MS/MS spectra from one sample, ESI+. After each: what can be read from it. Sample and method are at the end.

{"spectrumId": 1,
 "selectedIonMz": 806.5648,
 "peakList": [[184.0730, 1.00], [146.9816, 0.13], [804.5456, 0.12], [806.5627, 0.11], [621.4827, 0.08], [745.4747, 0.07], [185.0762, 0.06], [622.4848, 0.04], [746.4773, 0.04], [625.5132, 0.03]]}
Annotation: Best ion formula, uncertain: C46H79NO8P+. The selected precursor is its M+2 isotope peak. Estimated probability 0.67. tR 9.0 min.

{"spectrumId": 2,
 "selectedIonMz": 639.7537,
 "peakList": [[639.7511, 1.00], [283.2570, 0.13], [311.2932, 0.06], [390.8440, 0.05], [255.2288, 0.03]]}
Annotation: Likely inorganic or metal-containing ion. This scan alone may not settle the call. Estimated probability 0.75. tR 9.5 min.

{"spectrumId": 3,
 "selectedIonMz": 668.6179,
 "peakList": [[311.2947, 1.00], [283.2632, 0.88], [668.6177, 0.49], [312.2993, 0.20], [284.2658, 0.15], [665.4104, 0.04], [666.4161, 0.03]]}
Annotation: Ranked ion formulas (unconfirmed): C41H82NO5+ (score 0.66, explains 48%). Assuming C41H82NO5+: fragments: 311.2947 C20H39O2+, 283.2632 C18H35O2+. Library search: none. tR 8.5 min.

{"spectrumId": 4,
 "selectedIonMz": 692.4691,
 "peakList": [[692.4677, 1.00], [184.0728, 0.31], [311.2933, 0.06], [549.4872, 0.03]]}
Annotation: Best ion formula, uncertain: C39H67NO7P+. This scan alone may not settle the call. tR 8.7 min.

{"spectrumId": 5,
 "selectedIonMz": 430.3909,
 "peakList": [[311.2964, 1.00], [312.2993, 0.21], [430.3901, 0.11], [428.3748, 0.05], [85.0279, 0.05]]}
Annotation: Tentatively bis(2-hydroxyethyl)-methyl-(2-octadecanoyloxyethyl)azanium, CCCCCCCCCCCCCCCCCC(=O)OCC[N+](C)(CCO)CCO or a related isomer (C25H52NO4, [M]+). Estimated probability 0.62. tR 7.5 min.
Peak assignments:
- 85.0279: C4H5O2+
- 311.2964: C20H39O2+ (C5H13NO2 lost)
- 430.3901: C25H52NO4+ precursor
Structure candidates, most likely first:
- bis(2-hydroxyethyl)-methyl-(2-octadecanoyloxyethyl)azanium, CCCCCCCCCCCCCCCCCC(=O)OCC[N+](C)(CCO)CCO as [M]+ 0.62
- 2-(2-prop-2-enoxyethoxy)ethyl octadecanoate, C=CCOCCOCCOC(=O)CCCCCCCCCCCCCCCCC as [M+NH4]+ 0.04
- 2-[2-[2-(methylamino)ethoxy]ethoxy]ethyl octadecanoate, CCCCCCCCCCCCCCCCCC(=O)OCCOCCOCCNC as [M+H]+ 0.03
- other 0.31

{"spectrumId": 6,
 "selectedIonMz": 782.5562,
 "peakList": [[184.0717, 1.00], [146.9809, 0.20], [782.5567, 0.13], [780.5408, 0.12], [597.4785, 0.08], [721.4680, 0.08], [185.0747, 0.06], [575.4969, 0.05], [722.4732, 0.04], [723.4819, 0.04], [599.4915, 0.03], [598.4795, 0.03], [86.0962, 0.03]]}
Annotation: Best ion formula, uncertain: C42H80NNaO8P+. The selected precursor is its M+2 isotope peak. Estimated probability 0.67. tR 9.5 min.

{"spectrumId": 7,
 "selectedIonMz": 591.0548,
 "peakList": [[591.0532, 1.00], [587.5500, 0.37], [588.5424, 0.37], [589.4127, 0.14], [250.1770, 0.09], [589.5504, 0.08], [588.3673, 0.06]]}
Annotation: Likely inorganic or metal-containing ion. Estimated probability 0.80. tR 9.4 min.

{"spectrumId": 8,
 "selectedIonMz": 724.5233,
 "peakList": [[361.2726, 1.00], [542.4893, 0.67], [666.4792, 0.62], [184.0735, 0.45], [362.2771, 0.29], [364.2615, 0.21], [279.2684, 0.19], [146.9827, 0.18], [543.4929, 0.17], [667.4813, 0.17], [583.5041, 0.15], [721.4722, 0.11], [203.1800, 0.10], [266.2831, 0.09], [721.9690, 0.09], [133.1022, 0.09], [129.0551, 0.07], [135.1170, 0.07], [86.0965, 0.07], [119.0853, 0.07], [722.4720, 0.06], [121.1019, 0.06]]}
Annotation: Composition C41H75NO7P+; not identified further. tR 8.6 min.

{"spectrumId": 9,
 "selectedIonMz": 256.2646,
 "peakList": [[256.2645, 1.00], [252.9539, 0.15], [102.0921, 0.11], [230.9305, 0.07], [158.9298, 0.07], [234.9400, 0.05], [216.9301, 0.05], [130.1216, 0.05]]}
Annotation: Best ion formula, uncertain: C16H34NO+. This scan alone may not settle the call. tR 7.8 min.

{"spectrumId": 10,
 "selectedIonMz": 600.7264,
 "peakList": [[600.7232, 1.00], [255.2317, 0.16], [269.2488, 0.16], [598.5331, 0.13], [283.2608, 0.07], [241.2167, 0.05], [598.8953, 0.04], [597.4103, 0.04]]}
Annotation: Likely inorganic or metal-containing ion. This scan alone may not settle the call. Estimated probability 0.78. tR 9.1 min.

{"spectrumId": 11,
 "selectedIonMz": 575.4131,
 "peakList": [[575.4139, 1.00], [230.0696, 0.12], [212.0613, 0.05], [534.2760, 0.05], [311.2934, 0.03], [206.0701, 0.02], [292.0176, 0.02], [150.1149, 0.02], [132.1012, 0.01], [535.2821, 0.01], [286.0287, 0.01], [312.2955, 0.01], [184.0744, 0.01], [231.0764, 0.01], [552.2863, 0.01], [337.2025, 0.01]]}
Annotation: Best ion formula, uncertain: C29H60NaO9+. This ion alone may not settle the call. tR 7.5 min.

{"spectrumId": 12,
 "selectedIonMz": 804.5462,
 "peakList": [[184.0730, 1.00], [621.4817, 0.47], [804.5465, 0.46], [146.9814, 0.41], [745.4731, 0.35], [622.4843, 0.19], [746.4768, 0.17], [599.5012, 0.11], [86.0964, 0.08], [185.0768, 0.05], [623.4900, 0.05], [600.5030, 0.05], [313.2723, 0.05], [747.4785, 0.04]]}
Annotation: Precursor loses C3H9N to 745.4731. No confident formula. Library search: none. tR 9.0 min.

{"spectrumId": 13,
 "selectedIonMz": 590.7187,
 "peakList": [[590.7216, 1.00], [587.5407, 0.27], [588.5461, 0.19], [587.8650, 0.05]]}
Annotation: Likely inorganic or metal-containing ion. Estimated probability 0.80. tR 9.4 min.

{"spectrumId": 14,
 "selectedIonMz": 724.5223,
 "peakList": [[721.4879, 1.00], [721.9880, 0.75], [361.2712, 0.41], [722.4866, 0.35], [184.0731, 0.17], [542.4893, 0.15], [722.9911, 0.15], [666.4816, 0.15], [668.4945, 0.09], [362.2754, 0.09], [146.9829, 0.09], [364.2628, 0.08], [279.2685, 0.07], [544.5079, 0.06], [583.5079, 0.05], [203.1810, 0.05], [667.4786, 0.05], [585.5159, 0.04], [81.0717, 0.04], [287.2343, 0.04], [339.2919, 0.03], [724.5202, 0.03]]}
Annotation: Best ion formula, uncertain: C39H76NNaO7P+. This ion alone may not settle the call. Much of the strong signal is not assigned to this ion. tR 8.9 min.

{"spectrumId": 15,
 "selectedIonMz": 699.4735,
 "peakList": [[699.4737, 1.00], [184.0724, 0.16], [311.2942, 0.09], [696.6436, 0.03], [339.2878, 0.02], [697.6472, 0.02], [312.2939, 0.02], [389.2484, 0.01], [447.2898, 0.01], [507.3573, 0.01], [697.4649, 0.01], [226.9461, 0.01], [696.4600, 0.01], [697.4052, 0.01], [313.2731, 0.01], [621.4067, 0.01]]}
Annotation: Best ion formula, uncertain: C37H68N2O8P+. This scan alone may not settle the call. tR 9.0 min.

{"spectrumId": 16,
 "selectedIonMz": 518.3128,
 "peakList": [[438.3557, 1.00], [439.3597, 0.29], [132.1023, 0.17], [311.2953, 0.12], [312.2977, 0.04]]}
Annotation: Likely formula C24H49NO7S ([M+Na]+, ion C24H49NNaO7S+). Estimated probability 0.89. tR 7.6 min.
Peak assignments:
- 132.1023: C6H14NO2+
- 311.2953: C20H39O2+
- 438.3557: C24H49NNaO4+ (SO3 lost)
Structure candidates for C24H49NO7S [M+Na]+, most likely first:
- CCCCCCCCCCCCCCCCCC(=O)OCCN(CCO)CCOS(=O)(=O)O (in silico) 0.21
- other 0.79

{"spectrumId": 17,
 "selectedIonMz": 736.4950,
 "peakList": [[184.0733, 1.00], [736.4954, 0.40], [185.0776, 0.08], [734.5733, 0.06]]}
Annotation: Best ion formula, uncertain: C41H71NO8P+. This scan alone may not settle the call. Estimated probability 0.72. tR 8.6 min.
Peak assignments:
- 184.0733: C5H15NO4P+
- 736.4954: C41H71NO8P+ precursor

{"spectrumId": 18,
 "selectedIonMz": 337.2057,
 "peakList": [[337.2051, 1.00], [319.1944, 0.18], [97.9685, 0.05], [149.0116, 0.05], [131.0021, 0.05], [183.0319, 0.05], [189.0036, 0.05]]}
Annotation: Likely formula C19H29ClN2O ([M+H]+, ion C19H30ClN2O+). This scan alone may not settle the call. Estimated probability 0.71. tR 8.0 min.
Peak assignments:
- 131.0021: C4H4ClN2O+
- 183.0319: C8H8ClN2O+ (C11H22 lost)
- 319.1944: C19H28ClN2+ (H2O lost)
- 337.2051: C19H30ClN2O+ precursor
Structure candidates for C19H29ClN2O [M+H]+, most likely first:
- CN1CCN(CC(c2cccc(Cl)c2)C2(O)CCCCC2)CC1 0.33
- other 0.67

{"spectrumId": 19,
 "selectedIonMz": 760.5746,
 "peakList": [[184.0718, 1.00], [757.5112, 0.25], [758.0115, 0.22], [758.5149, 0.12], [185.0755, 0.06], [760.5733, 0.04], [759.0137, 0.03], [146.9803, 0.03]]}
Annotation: Best ion formula, uncertain: C42H81NO8P+. The selected precursor is its M+2 isotope peak. tR 9.4 min.

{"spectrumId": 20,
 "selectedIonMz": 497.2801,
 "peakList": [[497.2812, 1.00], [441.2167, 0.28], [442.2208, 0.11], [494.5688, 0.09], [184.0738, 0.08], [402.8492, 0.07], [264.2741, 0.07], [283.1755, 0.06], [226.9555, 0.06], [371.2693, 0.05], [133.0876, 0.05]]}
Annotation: Best ion formula, uncertain: C24H41N4O5S+. This scan alone may not settle the call. tR 7.9 min.

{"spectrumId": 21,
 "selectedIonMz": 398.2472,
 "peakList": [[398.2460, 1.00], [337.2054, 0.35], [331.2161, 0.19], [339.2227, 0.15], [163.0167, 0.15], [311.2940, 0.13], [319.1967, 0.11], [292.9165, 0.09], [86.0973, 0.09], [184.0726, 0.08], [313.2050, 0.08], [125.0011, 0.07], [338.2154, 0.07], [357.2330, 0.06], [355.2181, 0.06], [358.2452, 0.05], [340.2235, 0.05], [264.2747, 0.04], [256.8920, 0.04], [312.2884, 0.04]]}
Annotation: Best ion formula, uncertain: C26H33NNaO+. This ion alone may not settle the call. tR 7.5 min.

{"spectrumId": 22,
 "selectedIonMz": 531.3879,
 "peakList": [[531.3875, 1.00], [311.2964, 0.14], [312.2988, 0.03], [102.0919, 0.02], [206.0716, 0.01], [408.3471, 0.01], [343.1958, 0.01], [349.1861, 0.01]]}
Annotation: Best ion formula, uncertain: C27H56NaO8+. This ion alone may not settle the call. Estimated probability 0.69. tR 7.6 min.
Peak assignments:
- 311.2964: C20H39O2+
- 349.1861: C14H30NaO8+ (C13H26 lost)
- 531.3875: C27H56NaO8+ precursor

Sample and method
Sample origin: Mus musculus
Mass spectrometer: impact
Preparation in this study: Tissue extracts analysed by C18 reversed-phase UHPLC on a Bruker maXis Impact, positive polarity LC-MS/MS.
Method: C18 RP-UHPLC positive maXis Impact
Material: cervix
Treatment: GBS colonization
